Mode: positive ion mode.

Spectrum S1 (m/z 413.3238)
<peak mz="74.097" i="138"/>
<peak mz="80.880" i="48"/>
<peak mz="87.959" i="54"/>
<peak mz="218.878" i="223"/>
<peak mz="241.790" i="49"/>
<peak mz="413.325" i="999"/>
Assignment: Ion formula C22H46NaO5+; adduct and structure open. This ion alone may not settle the call. It comes off at 11.0 min.

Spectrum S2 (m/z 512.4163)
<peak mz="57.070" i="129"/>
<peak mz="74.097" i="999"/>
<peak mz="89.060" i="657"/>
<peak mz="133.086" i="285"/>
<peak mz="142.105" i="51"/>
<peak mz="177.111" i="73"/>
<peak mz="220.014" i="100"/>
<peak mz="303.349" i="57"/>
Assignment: Best ion formula, uncertain: C26H58NO8+. Class: Organooxygen compounds. It comes off at 11.0 min.
Peak assignments: m/z 57.070 C4H9+ | m/z 89.060 C4H9O2+ | m/z 133.086 C6H13O3+

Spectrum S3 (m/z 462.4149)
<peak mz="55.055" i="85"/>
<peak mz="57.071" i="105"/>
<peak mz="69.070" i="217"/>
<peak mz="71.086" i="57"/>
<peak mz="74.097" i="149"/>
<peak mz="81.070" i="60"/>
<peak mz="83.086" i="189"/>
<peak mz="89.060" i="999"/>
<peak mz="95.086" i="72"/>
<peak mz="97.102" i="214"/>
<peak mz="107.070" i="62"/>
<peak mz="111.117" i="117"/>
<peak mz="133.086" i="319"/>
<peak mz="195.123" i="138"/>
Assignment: [M+NH4]+ of C26H52O5; a weak lead is 2-[2-[2-(2-octadec-9-enoxyethoxy)ethoxy]ethoxy]ethanol, CCCCCCCCC=CCCCCCCCCOCCOCCOCCOCCO or something close to it. It comes off at 11.4 min.
Peak assignments: m/z 55.055 C4H7+ | m/z 57.071 C4H9+ | m/z 69.070 C5H9+ | m/z 71.086 C5H11+ | m/z 81.070 C6H9+ | m/z 83.086 C6H11+ | m/z 95.086 C7H11+ | m/z 97.102 C7H13+ | m/z 107.070 C4H11O3+ | m/z 111.117 C8H15+ | m/z 195.123 C8H19O5+
Possible structures for C26H52O5 [M+NH4]+ (probability): 2-[2-[2-(2-octadec-9-enoxyethoxy)ethoxy]ethoxy]ethanol, CCCCCCCCC=CCCCCCCCCOCCOCCOCCOCCO 0.63 | none of these 0.37

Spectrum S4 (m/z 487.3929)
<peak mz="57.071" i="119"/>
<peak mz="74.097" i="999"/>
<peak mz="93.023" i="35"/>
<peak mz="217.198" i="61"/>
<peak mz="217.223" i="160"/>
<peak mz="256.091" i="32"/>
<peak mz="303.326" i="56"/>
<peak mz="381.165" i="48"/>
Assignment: By mass alone: 74.097 C4H12N+. Ranked ion formulas (unconfirmed): C27H55N2O3S+ (36% of fragment height). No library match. It comes off at 11.0 min.

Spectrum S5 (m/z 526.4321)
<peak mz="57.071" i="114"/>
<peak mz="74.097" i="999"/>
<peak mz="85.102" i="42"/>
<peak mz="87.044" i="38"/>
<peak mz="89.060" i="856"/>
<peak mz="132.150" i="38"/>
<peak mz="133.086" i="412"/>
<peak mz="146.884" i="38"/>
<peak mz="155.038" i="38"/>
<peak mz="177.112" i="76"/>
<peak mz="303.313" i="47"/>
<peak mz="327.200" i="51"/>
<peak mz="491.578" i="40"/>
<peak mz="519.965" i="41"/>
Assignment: Best ion formula, uncertain: C27H60NO8+. It comes off at 11.0 min.
Peak assignments: m/z 57.071 C4H9+ | m/z 85.102 C6H13+

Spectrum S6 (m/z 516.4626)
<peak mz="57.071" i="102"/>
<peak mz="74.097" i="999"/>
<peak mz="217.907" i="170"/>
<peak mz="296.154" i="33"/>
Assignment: Best ion formula, uncertain: C30H62NO5+. It comes off at 11.1 min.
Peak assignments: m/z 57.071 C4H9+ | m/z 74.097 C4H12N+
Possible structures for C30H58O5 [M+NH4]+ (probability): tridecyl 2-(2-oxo-2-tridecoxyethoxy)acetate, CCCCCCCCCCCCCOC(=O)COCC(=O)OCCCCCCCCCCCCC 0.09 | none of these 0.91

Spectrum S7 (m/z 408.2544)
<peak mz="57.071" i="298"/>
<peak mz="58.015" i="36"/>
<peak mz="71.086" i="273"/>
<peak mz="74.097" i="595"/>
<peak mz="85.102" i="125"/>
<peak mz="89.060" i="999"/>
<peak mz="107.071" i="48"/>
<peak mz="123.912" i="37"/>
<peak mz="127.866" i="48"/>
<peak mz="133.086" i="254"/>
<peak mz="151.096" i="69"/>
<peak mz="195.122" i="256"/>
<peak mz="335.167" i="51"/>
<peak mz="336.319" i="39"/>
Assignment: By mass alone: 133.086 C6H13O3+, 89.060 C4H9O2+, 85.102 C6H13+, 71.086 C5H11+. Often a marker: 133.086 (polyethylene glycol unit), 89.060 (polyethylene glycol unit); isomers are possible. Formula: undetermined. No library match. It comes off at 10.9 min.

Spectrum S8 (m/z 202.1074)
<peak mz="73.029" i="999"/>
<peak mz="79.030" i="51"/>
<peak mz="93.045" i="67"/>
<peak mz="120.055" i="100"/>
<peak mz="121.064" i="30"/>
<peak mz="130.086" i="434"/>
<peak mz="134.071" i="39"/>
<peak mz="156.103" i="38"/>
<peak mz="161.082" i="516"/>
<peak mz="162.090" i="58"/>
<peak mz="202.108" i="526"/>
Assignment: Ion formula C9H16NO4+; adduct and structure open. A better scan would help confirm this. It comes off at 11.3 min.
Peak assignments: m/z 73.029 C3H5O2+ | m/z 130.086 C6H12NO2+ (loss of C3H4O2) | m/z 161.082 C7H13O4+ (loss of C2H3N) | m/z 202.108 precursor

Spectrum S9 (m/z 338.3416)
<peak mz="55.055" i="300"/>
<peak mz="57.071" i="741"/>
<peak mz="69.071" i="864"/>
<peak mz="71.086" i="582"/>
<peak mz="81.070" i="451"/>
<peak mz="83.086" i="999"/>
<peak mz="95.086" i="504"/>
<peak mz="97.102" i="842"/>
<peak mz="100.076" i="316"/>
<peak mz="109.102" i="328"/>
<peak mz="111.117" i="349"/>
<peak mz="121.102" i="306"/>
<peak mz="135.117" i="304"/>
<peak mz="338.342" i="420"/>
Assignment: Ion C22H44NO+, likely [M+H]+ of C22H43NO; structure open. It comes off at 11.1 min.
Peak assignments: m/z 55.055 C4H7+ | m/z 57.071 C4H9+ | m/z 69.071 C5H9+ | m/z 71.086 C5H11+ | m/z 81.070 C6H9+ | m/z 83.086 C6H11+ | m/z 95.086 C7H11+ | m/z 97.102 C7H13+ | m/z 100.076 C5H10NO+ | m/z 109.102 C8H13+ | m/z 111.117 C8H15+ | m/z 121.102 C9H13+ | m/z 135.117 C10H15+ | m/z 338.342 precursor

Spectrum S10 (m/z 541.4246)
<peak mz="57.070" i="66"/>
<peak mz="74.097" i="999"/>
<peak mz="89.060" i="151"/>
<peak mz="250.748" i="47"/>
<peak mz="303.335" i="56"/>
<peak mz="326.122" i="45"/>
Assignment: By mass alone: 89.060 C4H9O2+, 74.097 C4H12N+, 57.070 C4H9+. Often a marker: 89.060 (polyethylene glycol unit); isomers are possible. Formula: undetermined. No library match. It comes off at 11.2 min.

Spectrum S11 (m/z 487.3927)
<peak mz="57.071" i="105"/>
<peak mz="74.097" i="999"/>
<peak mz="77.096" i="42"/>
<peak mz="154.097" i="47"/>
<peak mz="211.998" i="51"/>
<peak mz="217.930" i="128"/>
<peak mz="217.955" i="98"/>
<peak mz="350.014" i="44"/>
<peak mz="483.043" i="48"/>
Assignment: By mass alone: 74.097 C4H12N+. Ranked ion formulas (unconfirmed): C27H55N2O3S+ (33% of fragment height). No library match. It comes off at 11.5 min.

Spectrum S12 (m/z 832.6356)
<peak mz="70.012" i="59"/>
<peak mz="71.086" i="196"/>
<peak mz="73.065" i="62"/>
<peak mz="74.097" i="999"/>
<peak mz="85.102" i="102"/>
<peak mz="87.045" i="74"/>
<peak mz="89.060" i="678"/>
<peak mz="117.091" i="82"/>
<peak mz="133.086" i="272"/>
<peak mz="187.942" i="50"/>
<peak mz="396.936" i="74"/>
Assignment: Best ion formula, uncertain: C42H90NO14+. It comes off at 11.3 min.
Peak assignments: m/z 71.086 C5H11+ | m/z 73.065 C4H9O+ | m/z 85.102 C6H13+ | m/z 87.045 C4H7O2+ | m/z 89.060 C4H9O2+ | m/z 117.091 C6H13O2+ | m/z 133.086 C6H13O3+

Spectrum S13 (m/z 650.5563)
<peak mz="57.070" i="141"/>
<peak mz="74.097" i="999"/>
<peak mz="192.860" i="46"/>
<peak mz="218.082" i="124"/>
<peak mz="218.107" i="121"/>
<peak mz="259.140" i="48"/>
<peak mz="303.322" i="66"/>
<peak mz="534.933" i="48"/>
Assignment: By mass alone: 74.097 C4H12N+, 57.070 C4H9+. Ranked ion formulas (unconfirmed): C36H76NO8+ (58% of fragment height). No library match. It comes off at 11.4 min.

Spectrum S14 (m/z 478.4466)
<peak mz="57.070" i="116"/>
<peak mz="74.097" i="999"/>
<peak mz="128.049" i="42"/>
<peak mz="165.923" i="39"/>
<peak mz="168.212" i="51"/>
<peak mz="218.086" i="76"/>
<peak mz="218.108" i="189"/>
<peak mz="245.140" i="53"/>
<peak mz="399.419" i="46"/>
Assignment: By mass alone: 74.097 C4H12N+, 57.070 C4H9+. Formula: undetermined. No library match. It comes off at 11.1 min.

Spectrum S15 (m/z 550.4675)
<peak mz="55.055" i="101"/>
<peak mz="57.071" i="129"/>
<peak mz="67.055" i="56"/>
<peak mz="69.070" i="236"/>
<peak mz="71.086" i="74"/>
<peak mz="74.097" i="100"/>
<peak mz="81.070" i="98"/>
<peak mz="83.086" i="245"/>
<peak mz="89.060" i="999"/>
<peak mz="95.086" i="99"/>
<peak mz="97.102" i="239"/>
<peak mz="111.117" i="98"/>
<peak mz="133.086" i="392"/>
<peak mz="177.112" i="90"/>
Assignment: [M+NH4]+ of C30H60O7; a weak lead is CCCCCCCCC=CCCCCCCCCOCCOCCOCCOCCOCCOCCO or something close to it. Class: Organooxygen compounds. It comes off at 11.4 min.
Peak assignments: m/z 55.055 C4H7+ | m/z 57.071 C4H9+ | m/z 67.055 C5H7+ | m/z 69.070 C5H9+ | m/z 71.086 C5H11+ | m/z 81.070 C6H9+ | m/z 83.086 C6H11+ | m/z 95.086 C7H11+ | m/z 97.102 C7H13+ | m/z 111.117 C8H15+
Possible structures for C30H60O7 [M+NH4]+ (probability): CCCCCCCCC=CCCCCCCCCOCCOCCOCCOCCOCCOCCO 0.63 | none of these 0.37

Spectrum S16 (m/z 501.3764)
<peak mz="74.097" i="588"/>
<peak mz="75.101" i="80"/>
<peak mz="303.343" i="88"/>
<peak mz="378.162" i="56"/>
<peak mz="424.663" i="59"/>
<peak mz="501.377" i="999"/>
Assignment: Ion formula C26H54NaO7+; adduct and structure open. This ion alone may not settle the call. It comes off at 10.9 min.

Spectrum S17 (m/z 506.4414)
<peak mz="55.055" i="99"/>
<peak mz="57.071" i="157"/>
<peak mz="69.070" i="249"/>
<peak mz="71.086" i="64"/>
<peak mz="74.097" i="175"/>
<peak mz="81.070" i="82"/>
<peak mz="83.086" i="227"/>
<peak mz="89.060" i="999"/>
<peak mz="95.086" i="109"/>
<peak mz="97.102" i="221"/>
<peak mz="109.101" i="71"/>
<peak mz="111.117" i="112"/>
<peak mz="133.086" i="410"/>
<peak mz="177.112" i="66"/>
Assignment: [M+NH4]+ of C28H56O6; a weak lead is CCCCCCCCC=CCCCCCCCCOCCOCCOCCOCCOCCO or something close to it. It comes off at 11.4 min.
Peak assignments: m/z 55.055 C4H7+ | m/z 57.071 C4H9+ | m/z 69.070 C5H9+ | m/z 71.086 C5H11+ | m/z 81.070 C6H9+ | m/z 83.086 C6H11+ | m/z 95.086 C7H11+ | m/z 97.102 C7H13+ | m/z 109.101 C8H13+ | m/z 111.117 C8H15+
Possible structures for C28H56O6 [M+NH4]+ (probability): CCCCCCCCC=CCCCCCCCCOCCOCCOCCOCCOCCO 0.60 | none of these 0.40

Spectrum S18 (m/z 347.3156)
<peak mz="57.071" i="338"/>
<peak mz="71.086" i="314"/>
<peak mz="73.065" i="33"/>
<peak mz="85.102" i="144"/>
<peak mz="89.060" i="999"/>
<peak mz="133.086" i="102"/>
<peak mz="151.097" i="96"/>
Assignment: [M+H]+ of C20H42O4; probably 2-[2-(2-tetradecoxyethoxy)ethoxy]ethanol, CCCCCCCCCCCCCCOCCOCCOCCO or a near isomer. Class: Organooxygen compounds. It comes off at 11.0 min.
Peak assignments: m/z 57.071 C4H9+ | m/z 71.086 C5H11+ | m/z 85.102 C6H13+ | m/z 151.097 C6H15O4+
Possible structures for C20H42O4 [M+H]+ (probability): 2-[2-(2-tetradecoxyethoxy)ethoxy]ethanol, CCCCCCCCCCCCCCOCCOCCOCCO 0.71 | none of these 0.29

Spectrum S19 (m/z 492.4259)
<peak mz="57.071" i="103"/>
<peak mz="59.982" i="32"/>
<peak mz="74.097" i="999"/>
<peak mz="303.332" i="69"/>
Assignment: Best ion formula, uncertain: C27H58NO6+. This ion alone may not settle the call. It comes off at 11.1 min.
Peak assignments: m/z 57.071 C4H9+ | m/z 74.097 C4H12N+

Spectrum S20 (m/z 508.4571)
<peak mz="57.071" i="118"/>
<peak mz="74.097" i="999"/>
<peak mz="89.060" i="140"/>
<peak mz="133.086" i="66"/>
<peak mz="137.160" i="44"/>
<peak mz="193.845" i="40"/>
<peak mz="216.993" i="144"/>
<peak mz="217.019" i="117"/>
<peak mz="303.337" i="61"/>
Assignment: Ion formula C28H62NO6+; adduct and structure open. A better scan would help confirm this. It comes off at 11.4 min.
Peak assignments: m/z 57.071 C4H9+

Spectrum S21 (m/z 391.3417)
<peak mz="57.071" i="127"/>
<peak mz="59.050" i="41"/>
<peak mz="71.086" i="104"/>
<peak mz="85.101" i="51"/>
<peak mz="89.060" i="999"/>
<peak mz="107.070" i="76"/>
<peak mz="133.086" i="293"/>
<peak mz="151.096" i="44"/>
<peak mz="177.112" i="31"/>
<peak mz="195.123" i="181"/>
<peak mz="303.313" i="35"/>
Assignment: [M+H]+ of C22H46O5; probably 2-[2-[2-(2-tetradecoxyethoxy)ethoxy]ethoxy]ethanol, CCCCCCCCCCCCCCOCCOCCOCCOCCO or a near isomer. It comes off at 10.9 min.
Peak assignments: m/z 57.071 C4H9+ | m/z 59.050 C3H7O+ | m/z 71.086 C5H11+ | m/z 85.101 C6H13+ | m/z 107.070 C4H11O3+ | m/z 195.123 C8H19O5+
Possible structures for C22H46O5 [M+H]+ (probability): 2-[2-[2-(2-tetradecoxyethoxy)ethoxy]ethoxy]ethanol, CCCCCCCCCCCCCCOCCOCCOCCOCCO 0.70 | none of these 0.30

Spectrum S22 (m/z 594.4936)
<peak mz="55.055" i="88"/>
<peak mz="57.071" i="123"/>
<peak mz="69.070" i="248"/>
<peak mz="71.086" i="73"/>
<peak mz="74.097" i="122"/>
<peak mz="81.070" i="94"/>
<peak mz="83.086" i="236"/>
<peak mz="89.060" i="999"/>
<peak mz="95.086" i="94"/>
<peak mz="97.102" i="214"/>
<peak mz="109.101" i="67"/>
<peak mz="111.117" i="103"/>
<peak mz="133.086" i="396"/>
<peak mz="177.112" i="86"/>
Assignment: [M+NH4]+ of C32H64O8; a weak lead is CCCCCCCCC=CCCCCCCCCOCCOCCOCCOCCOCCOCCOCCO or something close to it. It comes off at 11.4 min.
Peak assignments: m/z 55.055 C4H7+ | m/z 57.071 C4H9+ | m/z 69.070 C5H9+ | m/z 71.086 C5H11+ | m/z 81.070 C6H9+ | m/z 83.086 C6H11+ | m/z 95.086 C7H11+ | m/z 97.102 C7H13+ | m/z 109.101 C8H13+ | m/z 111.117 C8H15+
Possible structures for C32H64O8 [M+NH4]+ (probability): CCCCCCCCC=CCCCCCCCCOCCOCCOCCOCCOCCOCCOCCO 0.61 | none of these 0.39

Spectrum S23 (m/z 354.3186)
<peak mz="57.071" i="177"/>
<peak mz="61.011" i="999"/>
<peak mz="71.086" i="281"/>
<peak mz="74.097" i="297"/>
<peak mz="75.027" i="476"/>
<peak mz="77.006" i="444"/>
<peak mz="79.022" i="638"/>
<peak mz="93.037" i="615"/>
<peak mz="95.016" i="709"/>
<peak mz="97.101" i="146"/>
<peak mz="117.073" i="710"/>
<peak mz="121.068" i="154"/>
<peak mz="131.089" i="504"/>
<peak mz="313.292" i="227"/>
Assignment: By mass alone: 97.101 C7H13+, 74.097 C4H12N+, 71.086 C5H11+. Formula: undetermined. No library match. It comes off at 11.2 min.

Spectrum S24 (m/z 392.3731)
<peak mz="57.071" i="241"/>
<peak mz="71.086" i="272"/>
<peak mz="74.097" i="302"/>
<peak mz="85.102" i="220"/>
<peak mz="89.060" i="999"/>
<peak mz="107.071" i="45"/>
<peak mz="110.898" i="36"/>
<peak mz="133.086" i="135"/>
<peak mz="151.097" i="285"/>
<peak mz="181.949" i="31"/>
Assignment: Best ion formula, uncertain: C22H50NO4+. It comes off at 11.4 min.
Peak assignments: m/z 57.071 C4H9+ | m/z 71.086 C5H11+ | m/z 85.102 C6H13+ | m/z 107.071 C4H11O3+ | m/z 151.097 C6H15O4+

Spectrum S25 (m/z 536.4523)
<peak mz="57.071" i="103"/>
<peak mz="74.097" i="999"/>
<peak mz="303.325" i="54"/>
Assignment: Best ion formula, uncertain: C29H62NO7+. This ion alone may not settle the call. It comes off at 11.1 min.
Peak assignments: m/z 57.071 C4H9+ | m/z 74.097 C4H12N+

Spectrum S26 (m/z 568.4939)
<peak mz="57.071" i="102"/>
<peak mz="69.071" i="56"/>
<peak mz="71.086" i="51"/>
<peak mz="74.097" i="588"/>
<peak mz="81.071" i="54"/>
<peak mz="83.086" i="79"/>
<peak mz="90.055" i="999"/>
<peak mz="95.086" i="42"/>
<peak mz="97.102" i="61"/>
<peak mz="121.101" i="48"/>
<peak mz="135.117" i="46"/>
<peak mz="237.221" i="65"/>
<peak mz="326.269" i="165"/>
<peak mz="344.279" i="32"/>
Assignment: [M+H]+ of C34H65NO5; a weak lead is CC(C)CCCCCCCCCCCC(=O)OC(CCCCCCCCCCCC(C)C)CC(=O)NCC(=O)O or something close to it. It comes off at 11.1 min.
Peak assignments: m/z 57.071 C4H9+ | m/z 69.071 C5H9+ | m/z 71.086 C5H11+ | m/z 74.097 C4H12N+ | m/z 81.071 C6H9+ | m/z 83.086 C6H11+ | m/z 90.055 C3H8NO2+ | m/z 95.086 C7H11+ | m/z 97.102 C7H13+ | m/z 121.101 C9H13+ | m/z 135.117 C10H15+ | m/z 326.269 C19H36NO3+

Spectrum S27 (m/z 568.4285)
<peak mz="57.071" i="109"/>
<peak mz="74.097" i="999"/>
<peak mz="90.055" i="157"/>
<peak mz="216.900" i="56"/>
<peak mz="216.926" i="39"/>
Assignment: By mass alone: 90.055 C3H8NO2+, 74.097 C4H12N+. Formula: undetermined. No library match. It comes off at 10.9 min.

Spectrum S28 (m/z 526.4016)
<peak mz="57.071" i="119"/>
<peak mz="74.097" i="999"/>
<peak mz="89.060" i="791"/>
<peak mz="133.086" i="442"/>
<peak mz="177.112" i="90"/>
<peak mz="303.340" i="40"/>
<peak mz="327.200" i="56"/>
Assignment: By mass alone: 133.086 C6H13O3+, 89.060 C4H9O2+, 74.097 C4H12N+. Often a marker: 133.086 (polyethylene glycol unit), 89.060 (polyethylene glycol unit); isomers are possible. Formula: undetermined. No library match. It comes off at 10.9 min.

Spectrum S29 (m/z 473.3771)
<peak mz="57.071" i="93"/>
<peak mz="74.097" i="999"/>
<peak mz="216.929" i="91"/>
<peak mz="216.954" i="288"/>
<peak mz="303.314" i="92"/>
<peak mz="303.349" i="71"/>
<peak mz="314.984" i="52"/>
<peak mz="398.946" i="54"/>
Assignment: By mass alone: 74.097 C4H12N+. Ranked ion formulas (unconfirmed): C26H53N2O3S+ (31% of fragment height). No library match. It comes off at 10.9 min.

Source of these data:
Source given for the study: environmental samples
Instrument: Q Exactive HF
Preparation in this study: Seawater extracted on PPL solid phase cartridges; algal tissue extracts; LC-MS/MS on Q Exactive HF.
Setting: kelp forest site 1
Water position: Benthos
Extract: PPL solid phase extraction
Material: seawater dissolved organic matter
Dataset: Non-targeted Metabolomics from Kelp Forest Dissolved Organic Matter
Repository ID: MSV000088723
